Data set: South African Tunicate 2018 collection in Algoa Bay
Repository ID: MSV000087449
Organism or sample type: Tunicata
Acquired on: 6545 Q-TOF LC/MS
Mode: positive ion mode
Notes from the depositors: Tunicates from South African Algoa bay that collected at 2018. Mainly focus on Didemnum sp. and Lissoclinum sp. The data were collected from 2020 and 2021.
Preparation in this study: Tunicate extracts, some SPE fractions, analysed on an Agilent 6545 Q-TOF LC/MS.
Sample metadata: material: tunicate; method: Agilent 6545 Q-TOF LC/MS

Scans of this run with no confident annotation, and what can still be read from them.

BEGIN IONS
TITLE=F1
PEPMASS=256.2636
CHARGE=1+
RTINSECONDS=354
55.053 13 C4H7+
57.070 48 C4H9+ (C12H25NO lost)
68.049 7 C4H6N+ (C12H28O lost)
71.087 9
74.059 9 C3H8NO+ (C13H26 lost)
81.033 8
85.100 11 C6H13+ (C10H21NO lost)
88.075 29 C4H10NO+ (C12H24 lost)
100.076 10 C5H10NO+ (C11H24 lost)
102.091 19 C5H12NO+ (C11H22 lost)
104.103 10
125.131 12
161.131 6
256.263 100 C16H34NO+ precursor
END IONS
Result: Likely formula C16H33NO ([M+H]+, ion C16H34NO+).

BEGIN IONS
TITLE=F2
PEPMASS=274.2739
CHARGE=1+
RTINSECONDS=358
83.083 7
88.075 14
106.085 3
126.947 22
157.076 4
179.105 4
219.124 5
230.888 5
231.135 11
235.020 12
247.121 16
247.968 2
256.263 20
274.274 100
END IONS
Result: Ion formula C16H36NO2+; adduct and structure open.

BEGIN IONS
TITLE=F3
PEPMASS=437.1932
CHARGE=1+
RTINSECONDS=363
71.085 17 C5H11+
85.100 10
87.044 16 C4H7O2+
89.060 16
128.112 11
151.096 6 C6H15O4+
155.066 2
157.099 8
220.940 5
239.150 3
307.252 2
315.264 9
340.154 4
437.192 100 C24H30NaO6+ precursor
END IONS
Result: Likely Eplerenone, COC(=O)C1CC2=CC(=O)CCC2(C)C23OC2CC2(C)C(CCC24CCC(=O)O4)C13 (C24H30O6, [M+Na]+). This scan alone may not settle the call.
Structure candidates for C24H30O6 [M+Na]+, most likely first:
- Eplerenone, COC(=O)C1CC2=CC(=O)CCC2(C)C23OC2CC2(C)C(CCC24CCC(=O)O4)C13, p=0.77
- not listed, p=0.23

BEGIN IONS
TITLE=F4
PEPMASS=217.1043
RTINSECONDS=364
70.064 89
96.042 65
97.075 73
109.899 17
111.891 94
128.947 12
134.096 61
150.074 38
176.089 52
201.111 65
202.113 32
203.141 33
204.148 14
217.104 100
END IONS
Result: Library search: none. No confident formula. Small ions: 97.075 C5H9N2+, 70.064 C4H8N+.

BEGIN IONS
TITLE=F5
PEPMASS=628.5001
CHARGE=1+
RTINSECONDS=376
57.070 34 C4H9+
71.086 35 C5H11+
73.029 37 C3H5O2+
73.065 29 C4H9O+
83.085 14 C6H11+
85.101 18 C6H13+
89.060 100 C4H9O2+
133.085 43
136.102 11
177.113 8
251.213 7
270.283 13
455.375 11
613.294 10
END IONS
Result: Tentatively CCCCCCCCCCCCCCOCCOCCOCCOCCOCCOCCOCCOCCOCCO or a related isomer (C32H66O10, [M+NH4]+). Likely class: Organooxygen compounds.
Structure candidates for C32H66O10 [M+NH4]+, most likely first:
- CCCCCCCCCCCCCCOCCOCCOCCOCCOCCOCCOCCOCCOCCO, p=0.52
- CCCCCCCCCCCCOCCCCOCCOCCOCCOCCOCCOCCOCCOCCO, p=0.03
- not listed, p=0.45

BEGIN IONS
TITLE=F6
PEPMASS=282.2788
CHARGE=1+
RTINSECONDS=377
55.054 29 C4H7+
57.070 45 C4H9+
69.069 100 C5H9+
83.049 23 C5H7O+ (C13H29N lost)
83.085 55 C6H11+ (C12H25NO lost)
84.091 16
95.085 37 C7H11+ (C11H25NO lost)
97.101 32 C7H13+ (C11H23NO lost)
100.076 56 C5H10NO+ (C13H26 lost)
107.086 17 C8H11+ (C10H25NO lost)
115.094 15
121.100 48 C9H13+ (C9H23NO lost)
135.116 39 C10H15+ (C8H21NO lost)
149.130 26
END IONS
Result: A weak lead: FA 18:1 amide, C18H35NO, [M+H]+.

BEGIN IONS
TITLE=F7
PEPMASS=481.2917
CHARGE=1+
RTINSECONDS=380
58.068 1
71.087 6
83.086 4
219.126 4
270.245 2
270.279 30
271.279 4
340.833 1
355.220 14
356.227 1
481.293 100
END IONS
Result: Best ion formula, uncertain: C28H42NaO5+. This scan alone may not settle the call.

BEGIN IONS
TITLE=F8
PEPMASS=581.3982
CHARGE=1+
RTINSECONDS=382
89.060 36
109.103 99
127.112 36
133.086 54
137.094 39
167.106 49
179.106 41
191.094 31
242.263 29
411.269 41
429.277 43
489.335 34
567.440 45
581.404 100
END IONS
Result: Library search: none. No confident formula. Small ions: 133.086 C6H13O3+, 127.112 C8H15O+, 89.060 C4H9O2+.

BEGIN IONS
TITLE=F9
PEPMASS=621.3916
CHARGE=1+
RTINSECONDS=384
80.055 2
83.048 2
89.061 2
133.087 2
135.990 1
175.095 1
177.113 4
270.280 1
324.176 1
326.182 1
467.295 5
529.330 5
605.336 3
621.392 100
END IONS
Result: Best ion formula, uncertain: C33H59NaO7P+. Another ion of the same compound would help confirm this.

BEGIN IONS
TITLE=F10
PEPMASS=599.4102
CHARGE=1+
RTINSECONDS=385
55.055 29 C4H7+
67.054 100 C5H7+
85.101 24 C6H13+
91.054 53 C7H7+
105.069 62
107.084 31
109.101 74 C8H13+
119.086 48 C9H11+
131.083 23
142.078 27 C11H10+•
143.085 27 C11H11+
157.100 24
169.100 27 C13H13+
183.115 24
END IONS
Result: Best ion formula, uncertain: C40H55O4+. This scan alone may not settle the call.

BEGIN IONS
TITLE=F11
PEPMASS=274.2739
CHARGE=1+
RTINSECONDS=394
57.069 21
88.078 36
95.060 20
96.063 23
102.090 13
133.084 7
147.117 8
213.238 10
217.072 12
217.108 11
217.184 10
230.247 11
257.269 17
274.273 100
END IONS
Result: Ion formula C16H36NO2+; adduct and structure open.

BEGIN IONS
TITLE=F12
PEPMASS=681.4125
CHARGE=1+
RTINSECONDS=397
73.028 31 C3H5O2+
89.059 46
125.020 30 C4H6NaO3+
165.067 35
185.130 30
469.297 32 C29H41O5+
527.310 60 C33H44NaO4+ (C9H14O2 lost)
529.327 81 C33H46NaO4+ (C9H12O2 lost)
589.347 32 C35H50NaO6+ (C7H8 lost)
603.381 47
622.400 53
623.397 31
663.403 33 C42H56NaO5+ (H2O lost)
681.414 100 C42H58NaO6+ precursor
END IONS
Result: Likely Fucoxanthin, CC(=O)OC1CC(C)(C)C(=C=CC(C)=CC=CC(C)=CC=CC=C(C)C=CC=C(C)C(=O)CC23OC2(C)CC(O)CC3(C)C)C(C)(O)C1 (C42H58O6, [M+Na]+). Likely class: Prenol lipids. This scan alone may not settle the call.
Structure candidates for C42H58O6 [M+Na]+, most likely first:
- Fucoxanthin, CC(=O)OC1CC(C)(C)C(=C=CC(C)=CC=CC(C)=CC=CC=C(C)C=CC=C(C)C(=O)CC23OC2(C)CC(O)CC3(C)C)C(C)(O)C1, p=0.76
- CC(=O)OC1CC(C)(C)C2(C=CC(C)=CC=CC(C)=CC=CC=C(C)C=CC=C(C)C(=O)CC34OC3(C)CC(O)CC4(C)C)OC2(C)C1, p=0.03
- not listed, p=0.21

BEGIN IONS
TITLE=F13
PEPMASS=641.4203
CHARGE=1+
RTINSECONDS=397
57.071 11 C4H9+
67.054 29 C5H7+
83.086 17 C6H11+
105.070 20 C8H9+
109.100 100 C8H13+
119.086 22 C9H11+
131.086 18 C10H11+
143.085 23 C11H11+
149.097 14 C10H13O+
159.079 19
183.116 15 C14H15+
193.101 16 C15H13+
215.143 12 C15H19O+
249.127 14 C18H17O+
END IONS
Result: Best ion formula, uncertain: C42H57O5+. Likely class: Prenol lipids.
Structure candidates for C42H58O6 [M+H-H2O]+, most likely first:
- Fucoxanthin, CC(=O)OC1CC(C)(C)C(=C=CC(C)=CC=CC(C)=CC=CC=C(C)C=CC=C(C)C(=O)CC23OC2(C)CC(O)CC3(C)C)C(C)(O)C1, p=0.30
- not listed, p=0.70

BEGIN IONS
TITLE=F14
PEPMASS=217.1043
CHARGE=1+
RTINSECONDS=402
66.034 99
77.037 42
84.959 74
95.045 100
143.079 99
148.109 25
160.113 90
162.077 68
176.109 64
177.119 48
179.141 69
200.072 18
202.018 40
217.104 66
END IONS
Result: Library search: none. No confident formula.

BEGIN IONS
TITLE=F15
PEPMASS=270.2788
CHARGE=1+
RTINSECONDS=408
57.057 7
57.070 11 C4H9+
58.066 51 C3H8N+
72.079 5
88.074 5
96.064 5
100.075 8 C5H10NO+ (C12H26 lost)
102.092 10
103.087 6
164.119 7
212.240 7
216.112 5
227.129 5
270.279 100 C17H36NO+ precursor
END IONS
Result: Best ion formula, uncertain: C17H36NO+.

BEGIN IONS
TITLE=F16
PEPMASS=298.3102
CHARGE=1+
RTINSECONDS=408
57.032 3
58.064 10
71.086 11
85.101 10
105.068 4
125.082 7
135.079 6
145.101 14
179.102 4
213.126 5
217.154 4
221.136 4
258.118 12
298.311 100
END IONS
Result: Ion formula C19H40NO+; adduct and structure open.

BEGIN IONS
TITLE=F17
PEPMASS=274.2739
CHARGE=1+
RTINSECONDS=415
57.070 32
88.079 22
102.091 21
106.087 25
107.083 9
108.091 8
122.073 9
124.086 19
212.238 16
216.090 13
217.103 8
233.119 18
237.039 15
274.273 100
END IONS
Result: Tentatively Lauryldiethanolamine, CCCCCCCCCCCCN(CCO)CCO or a related isomer (C16H35NO2, [M+H]+).

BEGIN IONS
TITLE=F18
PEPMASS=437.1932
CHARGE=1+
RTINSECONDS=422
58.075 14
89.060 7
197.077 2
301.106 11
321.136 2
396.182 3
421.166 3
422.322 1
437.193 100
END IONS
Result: Best ion formula, uncertain: C24H30NaO6+. This scan alone may not settle the call.

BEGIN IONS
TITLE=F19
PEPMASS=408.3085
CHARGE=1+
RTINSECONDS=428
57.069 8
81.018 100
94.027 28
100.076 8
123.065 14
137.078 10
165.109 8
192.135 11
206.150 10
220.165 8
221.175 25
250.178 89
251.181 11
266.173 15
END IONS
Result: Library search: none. No confident formula. Small ions: 100.076 C5H10NO+, 57.069 C4H9+.

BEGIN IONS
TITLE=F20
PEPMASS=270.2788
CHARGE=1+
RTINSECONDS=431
56.049 6 C3H6N+
57.071 11
58.065 18 C3H8N+
70.065 14 C4H8N+
72.080 15 C4H10N+ (C13H26O lost)
81.069 8
84.081 28 C5H10N+ (C12H26O lost)
85.100 5 C6H13+ (C11H23NO lost)
95.084 5
102.091 7 C5H12NO+ (C12H24 lost)
149.094 7
215.155 5
225.879 8
270.279 100 C17H36NO+ precursor
END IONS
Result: Likely formula C17H35NO ([M+H]+, ion C17H36NO+).

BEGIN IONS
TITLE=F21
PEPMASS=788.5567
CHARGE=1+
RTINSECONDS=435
67.055 9 C5H7+
71.084 9
86.094 8
97.063 7 C4H10NaO+
121.100 5 C9H13+
146.982 13 C2H5NaO4P+
184.075 29 C12H10NO+
279.263 7
690.570 5
721.567 4
729.484 26 C41H71NaO7P+ (C3H9N lost)
730.482 17
731.487 8
788.555 100 C44H80NNaO7P+ precursor
END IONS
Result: Best ion formula, uncertain: C44H80NNaO7P+. Likely class: Glycerophospholipids.

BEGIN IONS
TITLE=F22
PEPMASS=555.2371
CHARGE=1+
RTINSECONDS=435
59.049 12 C3H7O+
71.084 10
87.044 10 C4H7O2+
150.097 9
175.149 14
270.273 9
281.112 15 C14H16N3NaO2+•
509.227 9
510.230 14
516.244 23
528.241 12
537.226 100 C33H30N4NaO2+ (H2O lost)
538.230 30
539.231 17
END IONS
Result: Likely formula C33H32N4O3 ([M+Na]+, ion C33H32N4NaO3+). Likely class: Tetrapyrroles and derivatives. Another ion of the same compound would help confirm this.

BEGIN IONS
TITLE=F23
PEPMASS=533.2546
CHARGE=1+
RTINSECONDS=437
89.060 9
104.107 7 C5H14NO+
133.085 11
147.063 7
177.112 6
178.114 7
191.090 6
406.154 4 C26H20N3O2+ (C7H13NO lost)
476.383 6
479.185 4
489.264 4 C32H33N4O+ (CO2 lost)
505.255 7
515.244 24 C33H31N4O2+ (H2O lost)
533.253 100 C33H33N4O3+ precursor
END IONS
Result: Best ion formula, uncertain: C33H33N4O3+. Likely class: Tetrapyrroles and derivatives.

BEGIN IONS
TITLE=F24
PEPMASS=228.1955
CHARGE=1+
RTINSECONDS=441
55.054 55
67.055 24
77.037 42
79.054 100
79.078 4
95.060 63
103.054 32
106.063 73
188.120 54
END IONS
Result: Best ion formula, uncertain: C13H26NO2+.

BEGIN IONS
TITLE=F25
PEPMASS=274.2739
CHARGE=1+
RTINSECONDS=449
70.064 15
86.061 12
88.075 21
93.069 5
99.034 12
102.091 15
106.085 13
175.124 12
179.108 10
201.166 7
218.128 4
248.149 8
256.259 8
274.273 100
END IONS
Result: Tentatively Lauryldiethanolamine, CCCCCCCCCCCCN(CCO)CCO or a related isomer (C16H35NO2, [M+H]+).

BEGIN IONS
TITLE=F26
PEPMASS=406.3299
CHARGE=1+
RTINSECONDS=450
71.084 3
133.085 10
170.960 17
219.001 4
261.073 3
287.157 3
321.139 4
324.158 15
330.008 3
359.290 7 C22H40NaO2+ (CH5NO lost)
360.322 100 C22H43NNaO+ (CH2O2 lost)
361.328 13
362.340 5 C22H45NNaO+ (CO2 lost)
406.331 34 C23H45NNaO3+ precursor
END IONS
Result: Best ion formula, uncertain: C23H45NNaO3+. Another ion of the same compound would help confirm this.

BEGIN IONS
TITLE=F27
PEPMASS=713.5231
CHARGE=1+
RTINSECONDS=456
60.079 2
85.065 1
86.095 1
104.105 3
124.998 2
177.111 1
184.073 100 C5H15NO4P+
185.075 7
285.285 2
562.535 1
713.523 13 C39H74N2O7P+ precursor
END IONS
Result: A weak lead: SM 34:4;O3, C39H73N2O7P, [M+H]+.

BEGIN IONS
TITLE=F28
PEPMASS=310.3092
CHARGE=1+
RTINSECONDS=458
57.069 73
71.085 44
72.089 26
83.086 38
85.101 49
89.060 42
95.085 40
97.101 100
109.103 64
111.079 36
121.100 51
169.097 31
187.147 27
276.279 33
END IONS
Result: A weak lead: FA 20:1 amide, C20H39NO, [M+H]+.

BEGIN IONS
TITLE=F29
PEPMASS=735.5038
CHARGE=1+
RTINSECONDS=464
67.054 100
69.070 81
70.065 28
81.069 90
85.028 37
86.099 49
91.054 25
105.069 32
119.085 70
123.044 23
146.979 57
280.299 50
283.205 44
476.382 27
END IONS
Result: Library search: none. No confident formula. Small ions: 123.044 C7H7O2+, 119.085 C9H11+, 105.069 C8H9+, 91.054 C7H7+, 85.028 C4H5O2+, 70.065 C4H8N+, 69.070 C5H9+, 67.054 C5H7+.
